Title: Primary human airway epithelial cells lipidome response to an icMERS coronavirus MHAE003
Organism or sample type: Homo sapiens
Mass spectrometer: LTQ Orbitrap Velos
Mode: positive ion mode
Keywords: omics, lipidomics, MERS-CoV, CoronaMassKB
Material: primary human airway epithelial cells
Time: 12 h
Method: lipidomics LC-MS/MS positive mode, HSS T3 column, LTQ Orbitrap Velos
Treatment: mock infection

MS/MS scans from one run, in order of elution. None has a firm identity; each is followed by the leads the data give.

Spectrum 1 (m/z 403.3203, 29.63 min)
(95.0855,18) [C7H11+],(97.1012,14) [C7H13+],(109.1011,23) [C8H13+],(111.1164,13) [C8H15+],(114.0913,13),(123.1168,22) [C9H15+],(135.0801,11) [C9H11O+],(137.1324,16) [C10H17+],(149.0595,28) [C9H9O2+],(165.0906,10) [C10H13O2+],(170.1902,15),(189.1270,38) [C13H17O+],(191.1064,19) [C12H15O2+],(202.1796,24),(216.1954,27),(217.1220,61) [C14H17O2+],(230.2110,19),(244.2263,14),(258.2426,17),(272.2576,16),(286.2739,10),(300.2888,16),(347.1408,12),(371.3327,10),(384.3824,28),(385.3079,32) [C26H41O2+ (loss of H2O)],(385.3871,22),(403.3191,100) [C26H43O3+ (precursor)]
Interpretation: Tentative composition C26H43O3+. Confidence 0.81.

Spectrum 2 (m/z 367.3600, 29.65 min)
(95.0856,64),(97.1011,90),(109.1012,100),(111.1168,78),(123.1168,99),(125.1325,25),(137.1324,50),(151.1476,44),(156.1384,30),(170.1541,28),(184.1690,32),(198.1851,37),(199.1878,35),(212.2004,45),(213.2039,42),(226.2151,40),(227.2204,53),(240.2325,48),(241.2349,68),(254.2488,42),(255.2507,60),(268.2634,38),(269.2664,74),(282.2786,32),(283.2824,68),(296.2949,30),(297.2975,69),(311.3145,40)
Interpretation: By mass alone: 151.1476 C11H19+, 137.1324 C10H17+, 125.1325 C9H17+, 123.1168 C9H15+, 111.1168 C8H15+, 109.1012 C8H13+, 97.1011 C7H13+, 95.0856 C7H11+.

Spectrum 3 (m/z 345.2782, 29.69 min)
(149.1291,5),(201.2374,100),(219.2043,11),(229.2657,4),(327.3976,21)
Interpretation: The ion is C23H37O2+. A better scan would help confirm this. Some main peaks are unassigned, so the spectrum may be mixed.

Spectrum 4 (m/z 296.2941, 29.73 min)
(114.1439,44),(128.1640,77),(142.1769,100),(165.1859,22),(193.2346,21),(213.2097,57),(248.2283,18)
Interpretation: Tentative composition C19H38NO+. A better scan would help confirm this. Some main peaks are unassigned, so the spectrum may be mixed.

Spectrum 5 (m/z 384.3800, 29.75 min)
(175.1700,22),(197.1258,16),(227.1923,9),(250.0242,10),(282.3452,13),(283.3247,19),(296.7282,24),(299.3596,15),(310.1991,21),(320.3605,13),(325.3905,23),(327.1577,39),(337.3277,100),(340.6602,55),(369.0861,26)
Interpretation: Tentative composition C24H50NO2+. A better scan would help confirm this. Some main peaks are unassigned, so the spectrum may be mixed.

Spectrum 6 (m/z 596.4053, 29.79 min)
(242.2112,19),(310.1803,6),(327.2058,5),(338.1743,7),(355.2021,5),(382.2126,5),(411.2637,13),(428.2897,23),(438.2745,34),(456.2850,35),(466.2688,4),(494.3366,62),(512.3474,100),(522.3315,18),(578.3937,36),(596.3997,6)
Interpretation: Candidate ion formulas, none certain: C33H59NO6P+ (score 0.84, explains 100%); C35H54N3O5+ (score 0.13, explains 100%). Top candidate: [M+H]+ of C33H58NO6P. If C33H59NO6P+: main product ions: 578.3937 C33H57NO5P+, 522.3315 C29H49NO5P+, 512.3474 C28H51NO5P+, 494.3366 C28H49NO4P+, 466.2688 C25H41NO5P+, 456.2850 C24H43NO5P+, 438.2745 C24H41NO4P+, 428.2897 C23H43NO4P+, 411.2637 C23H40O4P+, 382.2126 C20H33NO4P+, 355.2021 C19H32O4P+, 338.1743 C14H29NO6P+, 310.1803 C20H24NO2+, 242.2112 C14H28NO2+. Precursor loses H2O to 578.3937.

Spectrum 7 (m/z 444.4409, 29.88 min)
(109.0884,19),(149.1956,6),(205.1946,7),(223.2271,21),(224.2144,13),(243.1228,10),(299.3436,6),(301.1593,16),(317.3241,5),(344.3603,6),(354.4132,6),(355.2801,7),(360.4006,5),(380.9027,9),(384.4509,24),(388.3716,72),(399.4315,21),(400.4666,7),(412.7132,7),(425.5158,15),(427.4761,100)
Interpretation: Tentative composition C27H58NO3+. A better scan would help confirm this.

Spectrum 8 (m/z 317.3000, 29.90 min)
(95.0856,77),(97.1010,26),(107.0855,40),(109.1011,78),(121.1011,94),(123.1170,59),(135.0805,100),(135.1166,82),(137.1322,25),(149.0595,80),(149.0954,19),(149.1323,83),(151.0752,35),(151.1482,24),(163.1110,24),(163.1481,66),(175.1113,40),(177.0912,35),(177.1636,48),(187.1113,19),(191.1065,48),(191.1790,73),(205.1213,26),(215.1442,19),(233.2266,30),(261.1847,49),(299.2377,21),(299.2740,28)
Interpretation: By mass alone: 109.1011 C8H13+, 107.0855 C8H11+, 97.1010 C7H13+, 95.0856 C7H11+.

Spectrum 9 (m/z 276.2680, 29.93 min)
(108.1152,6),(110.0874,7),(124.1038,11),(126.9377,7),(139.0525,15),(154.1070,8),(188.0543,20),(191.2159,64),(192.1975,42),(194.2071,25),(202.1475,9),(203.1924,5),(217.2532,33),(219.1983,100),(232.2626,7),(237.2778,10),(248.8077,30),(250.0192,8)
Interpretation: Tentative composition C19H34N+. Some main peaks are unassigned, so the spectrum may be mixed.

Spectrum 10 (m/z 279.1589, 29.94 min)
(149.0231,100) [C8H5O3+]
Interpretation: Tentatively Dibutyl phthalate, CCCCOC(=O)c1ccccc1C(=O)OCCCC or a related isomer (C16H22O4, [M+H]+). Likely class: Benzene and substituted derivatives. Confidence 0.52.
Structure candidates for C16H22O4 [M+H]+, most likely first: Dibutyl phthalate, CCCCOC(=O)c1ccccc1C(=O)OCCCC (52%) | Diisobutyl phthalate, CC(C)COC(=O)c1ccccc1C(=O)OCC(C)C (7%) | MEHP, CCCCC(CC)COC(=O)c1ccccc1C(=O)O (5%) | not listed (36%)

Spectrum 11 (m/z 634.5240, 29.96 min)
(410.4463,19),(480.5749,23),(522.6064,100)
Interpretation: Reads as inorganic or metal-containing ion. A better scan would help confirm this. Confidence 0.78.

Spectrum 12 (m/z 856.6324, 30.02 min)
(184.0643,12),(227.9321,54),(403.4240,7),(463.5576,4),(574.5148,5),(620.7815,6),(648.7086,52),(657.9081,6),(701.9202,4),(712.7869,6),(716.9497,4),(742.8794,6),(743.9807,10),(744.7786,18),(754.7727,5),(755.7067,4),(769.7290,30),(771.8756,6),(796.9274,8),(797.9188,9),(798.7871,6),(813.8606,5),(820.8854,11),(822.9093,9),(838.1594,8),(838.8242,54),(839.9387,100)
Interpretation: Tentative composition C44H90NO14+. A better scan would help confirm this. Some main peaks are unassigned, so the spectrum may be mixed.

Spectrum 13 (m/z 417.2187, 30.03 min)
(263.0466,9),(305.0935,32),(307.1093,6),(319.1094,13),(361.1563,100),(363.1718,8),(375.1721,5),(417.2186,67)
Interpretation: Candidate ion formulas, none certain: C24H34O4P+ (score 0.13, explains 97%). Precursor loses C4H8 to 361.1563.

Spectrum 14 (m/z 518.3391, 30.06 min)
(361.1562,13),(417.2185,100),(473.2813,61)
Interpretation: Candidate ion formulas, none certain: C30H49NO4P+ (score 0.08, explains 96%). Precursor loses C2H7N to 473.2813.

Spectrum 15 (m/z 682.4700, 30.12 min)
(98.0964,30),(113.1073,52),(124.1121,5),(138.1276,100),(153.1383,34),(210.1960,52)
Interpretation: By mass alone: 153.1383 C9H17N2+, 138.1276 C9H16N+, 124.1121 C8H14N+, 113.1073 C6H13N2+, 98.0964 C6H12N+.

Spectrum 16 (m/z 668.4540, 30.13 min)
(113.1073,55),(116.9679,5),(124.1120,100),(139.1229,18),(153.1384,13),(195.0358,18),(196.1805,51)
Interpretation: By mass alone: 153.1384 C9H17N2+, 139.1229 C8H15N2+, 124.1120 C8H14N+, 113.1073 C6H13N2+.

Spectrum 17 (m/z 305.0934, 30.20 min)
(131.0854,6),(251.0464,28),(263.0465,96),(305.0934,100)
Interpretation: Candidate ion formulas, none certain: C16H18O4P+ (score 0.62, explains 100%); C17H18ClO3+ (score 0.25, explains 100%). Top candidate: [M+H]+ of C16H17O4P. If C16H18O4P+: fragments: 263.0465 C13H12O4P+, 251.0464 C12H12O4P+, 131.0854 C10H11+. Precursor loses C3H6 to 263.0465.

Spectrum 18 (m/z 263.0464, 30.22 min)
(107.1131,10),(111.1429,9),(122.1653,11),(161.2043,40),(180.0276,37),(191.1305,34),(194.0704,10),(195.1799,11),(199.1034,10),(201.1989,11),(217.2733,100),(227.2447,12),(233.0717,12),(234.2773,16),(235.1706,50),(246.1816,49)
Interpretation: Tentative composition C13H12O4P+. A better scan would help confirm this.

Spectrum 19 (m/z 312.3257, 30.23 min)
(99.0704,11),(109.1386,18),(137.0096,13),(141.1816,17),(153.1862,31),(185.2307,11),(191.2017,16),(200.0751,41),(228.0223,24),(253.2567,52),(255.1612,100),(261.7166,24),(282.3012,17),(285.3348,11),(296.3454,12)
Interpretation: Tentative composition C20H42NO+. A better scan would help confirm this. Some main peaks are unassigned, so the spectrum may be mixed.
